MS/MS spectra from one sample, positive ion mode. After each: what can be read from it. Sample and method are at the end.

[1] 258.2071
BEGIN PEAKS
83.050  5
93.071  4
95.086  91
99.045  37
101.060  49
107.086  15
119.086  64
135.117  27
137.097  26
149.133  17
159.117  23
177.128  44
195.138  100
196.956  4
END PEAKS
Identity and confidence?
Tentative composition C14H28NO3+. tR 1.8 min.
Assigned peaks: 83.050 C5H7O+ (C9H21NO2 lost) | 93.071 C7H9+ (C7H19NO3 lost) | 95.086 C7H11+ (C7H17NO3 lost) | 99.045 C5H7O2+ (C9H21NO lost) | 101.060 C5H9O2+ (C9H19NO lost) | 107.086 C8H11+ (C6H17NO3 lost) | 119.086 C9H11+ (C5H17NO3 lost) | 135.117 C10H15+ (C4H13NO3 lost) | 137.097 C9H13O+ (C5H15NO2 lost) | 149.133 C11H17+ (C3H11NO3 lost) | 159.117 C12H15+ (C2H13NO3 lost) | 177.128 C12H17O+ (C2H11NO2 lost) | 195.138 C12H19O2+ (C2H9NO lost)

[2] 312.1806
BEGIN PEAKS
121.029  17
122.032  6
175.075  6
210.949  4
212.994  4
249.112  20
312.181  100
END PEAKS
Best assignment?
Ranked ion formulas (unconfirmed): C16H26NO5+ (score 0.22, explains 49%). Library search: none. tR 1.8 min.

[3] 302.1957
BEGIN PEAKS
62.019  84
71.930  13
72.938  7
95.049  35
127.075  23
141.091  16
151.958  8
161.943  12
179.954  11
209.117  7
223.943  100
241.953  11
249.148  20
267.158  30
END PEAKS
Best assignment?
The ion is C15H28NO5+. This scan alone may not settle the call. Much of the strong signal is not assigned to this ion. tR 2.0 min.

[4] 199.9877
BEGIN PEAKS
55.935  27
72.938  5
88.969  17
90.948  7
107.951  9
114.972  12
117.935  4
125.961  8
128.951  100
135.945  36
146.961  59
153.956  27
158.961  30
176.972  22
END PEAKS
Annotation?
Reads as inorganic or metal-containing ion. tR 2.0 min.

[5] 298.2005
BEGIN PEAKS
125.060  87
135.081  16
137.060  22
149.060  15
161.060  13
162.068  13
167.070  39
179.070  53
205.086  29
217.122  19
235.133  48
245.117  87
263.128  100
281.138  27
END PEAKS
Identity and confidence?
Likely formula C16H24O4 ([M+NH4]+, ion C16H28NO4+). Much of the strong signal is not assigned to this ion. tR 2.1 min.

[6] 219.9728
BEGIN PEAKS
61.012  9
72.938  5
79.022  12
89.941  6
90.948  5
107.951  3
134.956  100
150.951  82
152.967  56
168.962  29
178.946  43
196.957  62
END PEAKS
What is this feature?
Reads as inorganic or metal-containing ion. tR 2.2 min.

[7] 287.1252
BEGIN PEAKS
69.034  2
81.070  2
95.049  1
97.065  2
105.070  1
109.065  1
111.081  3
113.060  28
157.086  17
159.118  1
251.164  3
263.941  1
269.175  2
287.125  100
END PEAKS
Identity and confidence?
Likely formula C15H20O4 ([M+Na]+, ion C15H20NaO4+). tR 2.2 min.
Assigned peaks: 69.034 C4H5O+ | 81.070 C6H9+ | 95.049 C6H7O+ (C9H13NaO3 lost) | 97.065 C6H9O+ (C9H11NaO3 lost) | 105.070 C8H9+ (C7H11NaO4 lost) | 109.065 C7H9O+ (C8H11NaO3 lost) | 111.081 C7H11O+ (C8H9NaO3 lost) | 113.060 C6H9O2+ (C9H11NaO2 lost) | 157.086 C8H13O3+ (C7H7NaO lost) | 159.118 C12H15+ (C3H5NaO4 lost) | 287.125 C15H20NaO4+ (precursor)
Possible structures for C15H20O4 [M+Na]+ (probability): diethyl 2-ethyl-2-phenylpropanedioate, CCOC(=O)C(CC)(C(=O)OCC)c1ccccc1 (0.30) | 2-[2-(4-methylphenoxy)ethoxy]ethyl 2-methylprop-2-enoate, C=C(C)C(=O)OCCOCCOc1ccc(C)cc1 (0.05) | diethyl 2-(1-phenylethyl)propanedioate, CCOC(=O)C(C(=O)OCC)C(C)c1ccccc1 (0.05) | 2-[4-(2-hydroxypropyl)phenoxy]ethyl 2-methylprop-2-enoate, C=C(C)C(=O)OCCOc1ccc(CC(C)O)cc1 (0.03) | other (0.57)

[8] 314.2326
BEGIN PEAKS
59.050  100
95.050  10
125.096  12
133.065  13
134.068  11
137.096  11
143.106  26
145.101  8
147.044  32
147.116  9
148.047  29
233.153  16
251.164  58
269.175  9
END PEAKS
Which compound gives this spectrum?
Tentative composition C17H32NO4+. tR 2.3 min.
Assigned peaks: 59.050 C3H7O+ | 95.050 C6H7O+ | 125.096 C8H13O+ (C9H19NO3 lost) | 133.065 C9H9O+ (C8H23NO3 lost) | 137.096 C9H13O+ (C8H19NO3 lost) | 143.106 C8H15O2+ (C9H17NO2 lost) | 145.101 C11H13+ (C6H19NO4 lost) | 147.044 C9H7O2+ (C8H25NO2 lost) | 147.116 C11H15+ (C6H17NO4 lost) | 233.153 C15H21O2+ (C2H11NO2 lost) | 251.164 C15H23O3+ (C2H9NO lost) | 269.175 C15H25O4+ (C2H7N lost)

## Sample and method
Sample origin: Globba schomburgkii
Instrument: Q Exactive
This injection: method: Q Exactive, reverse phase C18, ESI positive; material: leaves; extract: ethyl acetate (100%)
Data set: sdiv ecometabolomics toydataset
